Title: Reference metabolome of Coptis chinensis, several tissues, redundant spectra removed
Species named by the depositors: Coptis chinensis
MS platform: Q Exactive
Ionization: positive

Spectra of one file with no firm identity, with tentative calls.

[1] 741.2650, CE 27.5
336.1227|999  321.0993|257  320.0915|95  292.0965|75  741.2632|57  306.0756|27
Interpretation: Formula candidates: C40H41N2O12+ (96% of fragment height). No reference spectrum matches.

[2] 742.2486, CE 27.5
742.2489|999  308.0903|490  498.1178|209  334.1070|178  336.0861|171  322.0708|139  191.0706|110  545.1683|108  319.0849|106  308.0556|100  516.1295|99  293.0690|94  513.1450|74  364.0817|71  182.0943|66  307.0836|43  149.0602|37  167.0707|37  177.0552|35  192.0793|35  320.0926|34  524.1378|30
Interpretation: By mass alone: 167.0707 C9H11O3+. Formula candidates: C26H45N3NaO20+ (100% of fragment height). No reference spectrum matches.

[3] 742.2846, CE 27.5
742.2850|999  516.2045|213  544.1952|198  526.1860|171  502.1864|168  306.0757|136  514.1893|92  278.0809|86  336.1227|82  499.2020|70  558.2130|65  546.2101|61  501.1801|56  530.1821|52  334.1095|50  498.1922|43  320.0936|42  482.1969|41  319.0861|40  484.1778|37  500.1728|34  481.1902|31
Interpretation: Formula candidates: C27H49N3NaO19+ (100% of fragment height). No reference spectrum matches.

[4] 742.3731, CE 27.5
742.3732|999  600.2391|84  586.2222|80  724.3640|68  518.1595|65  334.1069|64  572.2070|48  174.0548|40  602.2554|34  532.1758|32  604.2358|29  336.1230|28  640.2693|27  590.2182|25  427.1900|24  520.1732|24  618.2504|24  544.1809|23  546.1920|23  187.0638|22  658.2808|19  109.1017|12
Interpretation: Neutral losses: H2O to 724.3640. Formula candidates: C47H52NO7+ (88% of fragment height). Top candidate: [M+H]+ of C47H51NO7. If C47H52NO7+: peaks explained: 724.3640 C47H50NO6+, 658.2808 C41H40NO7+, 640.2693 C41H38NO6+, 618.2504 C38H36NO7+, 604.2358 C37H34NO7+, 602.2554 C38H36NO6+, 600.2391 C38H34NO6+, 590.2182 C36H32NO7+, 586.2222 C37H32NO6+, 572.2070 C36H30NO6+, 546.1920 C34H28NO6+, 532.1758 C33H26NO6+, 518.1595 C32H24NO6+, 427.1900 C28H27O4+, 336.1230 C20H18NO4+, 334.1069 C20H16NO4+, 174.0548 C10H8NO2+, 109.1017 C8H13+. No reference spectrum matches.

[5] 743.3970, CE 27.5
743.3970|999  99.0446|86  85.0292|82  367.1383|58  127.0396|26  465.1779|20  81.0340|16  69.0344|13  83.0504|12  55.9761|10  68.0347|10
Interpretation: Ion formula probably C39H60NaO12+. (p = 0.68).
Assigned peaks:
m/z 743.3970 C39H60NaO12+ (precursor)
m/z 465.1779 C23H29O10+
m/z 367.1383 C18H23O8+
m/z 127.0396 C6H7O3+
m/z 99.0446 C5H7O2+
m/z 85.0292 C4H5O2+
m/z 81.0340 C5H5O+
m/z 69.0344 C4H5O+

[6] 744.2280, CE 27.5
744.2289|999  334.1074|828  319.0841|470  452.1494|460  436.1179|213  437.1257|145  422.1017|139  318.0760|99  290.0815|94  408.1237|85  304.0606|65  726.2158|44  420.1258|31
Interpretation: Formula candidates: C39H38NO14+ (100% of fragment height). Top candidate: [M+H]+ of C39H37NO14. If C39H38NO14+: assigned ions: 726.2158 C39H36NO13+, 452.1494 C28H22NO5+, 436.1179 C27H18NO5+, 422.1017 C26H16NO5+, 408.1237 C26H18NO4+, 334.1074 C20H16NO4+, 318.0760 C19H12NO4+, 304.0606 C18H10NO4+, 290.0815 C18H12NO3+. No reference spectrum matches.

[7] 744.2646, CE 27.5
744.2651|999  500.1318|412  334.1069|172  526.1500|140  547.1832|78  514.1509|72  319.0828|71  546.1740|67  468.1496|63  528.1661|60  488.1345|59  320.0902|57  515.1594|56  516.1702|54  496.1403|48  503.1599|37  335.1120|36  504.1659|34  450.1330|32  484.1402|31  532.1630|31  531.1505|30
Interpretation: Formula candidates: C40H42NO13+ (97% of fragment height). Top candidate: [M+H]+ of C40H41NO13. If C40H42NO13+: fragment formulas: 547.1832 C27H31O12+, 531.1505 C26H27O12+, 528.1661 C30H26NO8+, 526.1500 C30H24NO8+, 516.1702 C22H30NO13+, 514.1509 C29H24NO8+, 504.1659 C28H26NO8+, 496.1403 C29H22NO7+, 488.1345 C27H22NO8+, 484.1402 C28H22NO7+, 468.1496 C21H26NO11+, 450.1330 C28H20NO5+, 334.1069 C20H16NO4+, 319.0828 C16H15O7+. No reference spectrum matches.

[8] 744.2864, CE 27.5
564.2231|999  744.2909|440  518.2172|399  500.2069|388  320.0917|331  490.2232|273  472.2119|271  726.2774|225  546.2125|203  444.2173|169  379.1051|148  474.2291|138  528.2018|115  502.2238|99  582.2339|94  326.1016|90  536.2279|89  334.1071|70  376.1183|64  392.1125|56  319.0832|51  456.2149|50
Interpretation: Ion formula probably C37H46NO15+. (p = 0.65).
Assigned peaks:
m/z 744.2909 C37H46NO15+ (precursor)
m/z 726.2774 C37H44NO14+ (H2O lost)
m/z 582.2339 C31H36NO10+
m/z 564.2231 C31H34NO9+
m/z 546.2125 C31H32NO8+
m/z 536.2279 C30H34NO8+
m/z 518.2172 C30H32NO7+
m/z 502.2238 C30H32NO6+
m/z 500.2069 C30H30NO6+
m/z 490.2232 C29H32NO6+
m/z 474.2291 C29H32NO5+
m/z 472.2119 C29H30NO5+
m/z 444.2173 C28H30NO4+
m/z 392.1125 C22H18NO6+
m/z 379.1051 C21H17NO6+•
m/z 376.1183 C22H18NO5+
m/z 334.1071 C20H16NO4+
m/z 326.1016 C18H16NO5+
m/z 320.0917 C19H14NO4+

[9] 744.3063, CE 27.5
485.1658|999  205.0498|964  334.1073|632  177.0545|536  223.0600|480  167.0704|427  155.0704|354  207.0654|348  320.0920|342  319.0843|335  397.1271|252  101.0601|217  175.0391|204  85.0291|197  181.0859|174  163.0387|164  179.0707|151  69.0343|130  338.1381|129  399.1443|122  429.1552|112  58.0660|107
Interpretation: Formula candidates: C34H50NO17+ (97% of fragment height). If C34H50NO17+: main product ions: 485.1658 C22H29O12+, 429.1552 C23H25O8+, 399.1443 C22H23O7+, 397.1271 C22H21O7+, 338.1381 C20H20NO4+, 334.1073 C20H16NO4+, 320.0920 C19H14NO4+, 223.0600 C11H11O5+, 207.0654 C11H11O4+, 205.0498 C11H9O4+, 181.0859 C10H13O3+, 179.0707 C10H11O3+, 177.0545 C10H9O3+, 175.0391 C10H7O3+, 167.0704 C9H11O3+, 163.0387 C9H7O3+, 155.0704 C8H11O3+, 101.0601 C5H9O2+, 85.0291 C4H5O2+, 69.0343 C4H5O+. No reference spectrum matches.

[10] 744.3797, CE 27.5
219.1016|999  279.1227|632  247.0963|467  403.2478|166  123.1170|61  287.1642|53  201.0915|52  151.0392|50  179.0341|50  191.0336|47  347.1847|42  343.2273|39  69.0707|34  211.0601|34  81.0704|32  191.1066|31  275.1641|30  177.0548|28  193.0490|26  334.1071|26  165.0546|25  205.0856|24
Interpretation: Formula candidates: C36H58NO15+ (97% of fragment height). Top candidate: [M+NH4]+ of C36H54O15. If C36H58NO15+: assigned ions: 403.2478 C24H35O5+, 347.1847 C20H27O5+, 287.1642 C18H23O3+, 279.1227 C15H19O5+, 247.0963 C14H15O4+, 219.1016 C13H15O3+, 201.0915 C13H13O2+, 191.0336 C10H7O4+, 179.0341 C9H7O4+, 151.0392 C8H7O3+, 123.1170 C9H15+. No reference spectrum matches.

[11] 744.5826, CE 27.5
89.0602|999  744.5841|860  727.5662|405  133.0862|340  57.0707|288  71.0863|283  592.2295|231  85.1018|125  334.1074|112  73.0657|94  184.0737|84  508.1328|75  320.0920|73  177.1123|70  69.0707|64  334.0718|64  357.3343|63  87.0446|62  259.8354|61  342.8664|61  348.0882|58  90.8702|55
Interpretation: Tentatively CCCCCCCCCCCCCCCCOCCOCCOCCOCCOCCOCCOCCOCCOCCOCCOCCO or a related isomer (C38H78O12, [M+NH4]+). Class: Organooxygen compounds. (p = 0.59).
Chance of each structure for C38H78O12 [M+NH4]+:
CCCCCCCCCCCCCCCCOCCOCCOCCOCCOCCOCCOCCOCCOCCOCCOCCO, p=0.59
none of these, p=0.41
Assigned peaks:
m/z 744.5841 C38H82NO12+ (precursor)
m/z 177.1123 C8H17O4+
m/z 133.0862 C6H13O3+
m/z 89.0602 C4H9O2+
m/z 87.0446 C4H7O2+
m/z 85.1018 C6H13+
m/z 73.0657 C4H9O+
m/z 71.0863 C5H11+
m/z 69.0707 C5H9+
m/z 57.0707 C4H9+

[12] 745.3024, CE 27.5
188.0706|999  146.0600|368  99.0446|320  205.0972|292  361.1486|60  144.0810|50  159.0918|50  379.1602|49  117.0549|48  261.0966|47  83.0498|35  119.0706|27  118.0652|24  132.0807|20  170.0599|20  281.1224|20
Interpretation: Formula candidates: C33H49N2O17+ (98% of fragment height). Top candidate: [M+NH4]+ of C33H45NO17. If C33H49N2O17+: fragment formulas: 379.1602 C16H27O10+, 361.1486 C16H25O9+, 261.0966 C11H17O7+, 205.0972 C11H13N2O2+, 188.0706 C11H10NO2+, 159.0918 C10H11N2+, 146.0600 C9H8NO+, 144.0810 C10H10N+, 117.0549 C5H9O3+, 99.0446 C5H7O2+. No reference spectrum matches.

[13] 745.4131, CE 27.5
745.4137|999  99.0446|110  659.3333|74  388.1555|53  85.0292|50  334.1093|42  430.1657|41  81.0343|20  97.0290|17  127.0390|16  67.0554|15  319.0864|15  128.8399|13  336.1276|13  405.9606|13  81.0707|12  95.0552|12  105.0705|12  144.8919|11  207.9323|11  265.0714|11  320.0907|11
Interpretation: Ion formula probably C39H62NaO12+.

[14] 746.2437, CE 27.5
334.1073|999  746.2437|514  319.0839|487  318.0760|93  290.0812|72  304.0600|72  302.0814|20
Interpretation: Formula candidates: C39H40NO14+ (97% of fragment height). If C39H40NO14+: peaks explained: 334.1073 C20H16NO4+, 318.0760 C19H12NO4+, 304.0600 C18H10NO4+, 290.0812 C18H12NO3+. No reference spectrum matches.

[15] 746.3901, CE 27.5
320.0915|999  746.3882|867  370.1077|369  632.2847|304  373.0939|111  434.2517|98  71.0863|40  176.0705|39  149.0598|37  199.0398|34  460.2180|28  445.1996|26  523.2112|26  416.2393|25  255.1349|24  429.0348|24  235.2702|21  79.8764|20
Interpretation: Formula candidates: C43H56NO10+ (76% of fragment height). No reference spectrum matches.
